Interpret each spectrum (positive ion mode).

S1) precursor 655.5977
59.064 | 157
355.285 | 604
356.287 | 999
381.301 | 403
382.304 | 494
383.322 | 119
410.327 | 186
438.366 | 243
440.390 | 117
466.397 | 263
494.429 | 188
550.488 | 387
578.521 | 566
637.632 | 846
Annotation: Ion formula probably C39H79N2O5+. Another ion of the same compound would help confirm this. Observed at 503 s.

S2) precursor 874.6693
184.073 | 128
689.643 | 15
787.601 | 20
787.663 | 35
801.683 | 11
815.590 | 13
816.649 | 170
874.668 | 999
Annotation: Ion formula probably C52H93NO7P+. Observed at 492 s.
Fragment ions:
  184.073: C5H15NO4P+
  689.643: C45H85O4+ loss of C7H8NO3P
  787.601: C48H84O6P+ loss of C4H9NO
  874.668: C52H93NO7P+ precursor

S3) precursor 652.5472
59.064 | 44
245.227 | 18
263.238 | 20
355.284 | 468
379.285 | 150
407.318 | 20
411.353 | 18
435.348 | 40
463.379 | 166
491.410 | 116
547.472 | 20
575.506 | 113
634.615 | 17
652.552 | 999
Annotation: Ion formula probably C39H74NO6+. Observed at 480 s.
Fragment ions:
  263.238: C18H31O+
  355.284: C21H39O4+
  379.285: C23H39O4+
  407.318: C25H43O4+
  435.348: C27H47O4+
  463.379: C29H51O4+ loss of C10H23NO2
  491.410: C31H55O4+ loss of C8H19NO2
  547.472: C35H63O4+ loss of C4H11NO2
  575.506: C37H67O4+ loss of C2H7NO2
  652.552: C39H74NO6+ precursor

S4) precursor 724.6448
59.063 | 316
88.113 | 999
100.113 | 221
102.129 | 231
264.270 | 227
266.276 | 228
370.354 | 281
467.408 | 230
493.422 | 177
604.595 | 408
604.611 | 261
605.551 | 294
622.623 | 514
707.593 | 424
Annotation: Ion formula probably C44H86NO6+. Observed at 504 s.
Fragment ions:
  264.270: C18H34N+
  467.408: C29H55O4+
  605.551: C39H73O4+ loss of C5H13NO2

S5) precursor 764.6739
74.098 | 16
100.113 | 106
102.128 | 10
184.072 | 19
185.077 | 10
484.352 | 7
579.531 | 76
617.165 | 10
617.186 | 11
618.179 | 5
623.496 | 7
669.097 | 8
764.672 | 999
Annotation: Fragments with one fitting formula: 102.128 C6H16N+, 100.113 C6H14N+. Formula: undetermined. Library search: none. Observed at 527 s.

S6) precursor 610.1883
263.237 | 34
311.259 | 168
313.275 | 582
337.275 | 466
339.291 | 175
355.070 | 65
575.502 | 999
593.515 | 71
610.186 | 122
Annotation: Reads as siloxane background ion. Observed at 452 s.

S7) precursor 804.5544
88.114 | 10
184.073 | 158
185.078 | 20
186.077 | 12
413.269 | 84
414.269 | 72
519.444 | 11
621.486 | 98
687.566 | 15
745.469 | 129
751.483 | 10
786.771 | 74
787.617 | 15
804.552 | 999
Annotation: Tentatively the lipid PC 38:7 (C46H78NO8P, [M+H]+). Observed at 527 s.
Fragment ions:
  184.073: C5H15NO4P+
  413.269: C26H37O4+
  804.552: C46H79NO8P+ precursor

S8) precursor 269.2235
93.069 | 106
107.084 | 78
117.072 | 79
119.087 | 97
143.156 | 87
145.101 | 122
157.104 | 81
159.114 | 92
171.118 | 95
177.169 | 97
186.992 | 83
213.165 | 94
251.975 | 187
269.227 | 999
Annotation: Fragments with one fitting formula: 119.087 C9H11+. Formula: undetermined. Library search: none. Observed at 523 s.

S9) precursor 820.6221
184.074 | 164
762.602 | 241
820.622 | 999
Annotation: Ion formula probably C48H87NO7P+. This scan alone may not settle the call. Observed at 443 s.

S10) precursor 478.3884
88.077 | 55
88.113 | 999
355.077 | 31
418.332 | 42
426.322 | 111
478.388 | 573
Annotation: The ion is C29H52NO4+. This scan alone may not settle the call. Observed at 485 s.
Fragment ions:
  88.113: C5H14N+
  418.332: C26H44NO3+ loss of C3H8O
  478.388: C29H52NO4+ precursor

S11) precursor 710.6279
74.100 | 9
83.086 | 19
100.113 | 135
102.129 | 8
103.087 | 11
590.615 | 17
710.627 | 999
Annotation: Fragments with one fitting formula: 103.087 C4H11N2O+, 100.113 C6H14N+, 83.086 C6H11+. Formula: undetermined. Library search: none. Observed at 496 s.

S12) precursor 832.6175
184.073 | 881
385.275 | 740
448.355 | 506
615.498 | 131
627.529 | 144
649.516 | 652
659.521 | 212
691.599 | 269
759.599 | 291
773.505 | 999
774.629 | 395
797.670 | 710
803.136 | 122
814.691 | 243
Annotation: The ion is C49H87NO7P+. Class: Glycerophospholipids. This scan alone may not settle the call. Observed at 499 s.
Fragment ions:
  184.073: C5H15NO4P+
  385.275: C25H37O3+
  448.355: C24H51NO4P+
  659.521: C41H72O4P+ loss of C8H15NO3

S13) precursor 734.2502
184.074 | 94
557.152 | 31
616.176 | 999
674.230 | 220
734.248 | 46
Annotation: Losses from the precursor: C2H4O2 to 674.230. Candidate ion formulas, none certain: C31H44NO19+, score 0.38. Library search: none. Observed at 490 s.

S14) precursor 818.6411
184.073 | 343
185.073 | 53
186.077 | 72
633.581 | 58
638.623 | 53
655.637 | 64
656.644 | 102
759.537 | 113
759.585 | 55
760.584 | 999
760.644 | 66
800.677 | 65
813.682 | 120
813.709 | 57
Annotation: The ion is C47H90NNaO6P+. Another ion of the same compound would help confirm this. Observed at 474 s.

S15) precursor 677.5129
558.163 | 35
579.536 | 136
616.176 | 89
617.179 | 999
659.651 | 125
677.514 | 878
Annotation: Ion formula probably C39H74KO6+. Another ion of the same compound would help confirm this. Observed at 522 s.

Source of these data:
Run type: pooled QC
Method: positive mode
Project: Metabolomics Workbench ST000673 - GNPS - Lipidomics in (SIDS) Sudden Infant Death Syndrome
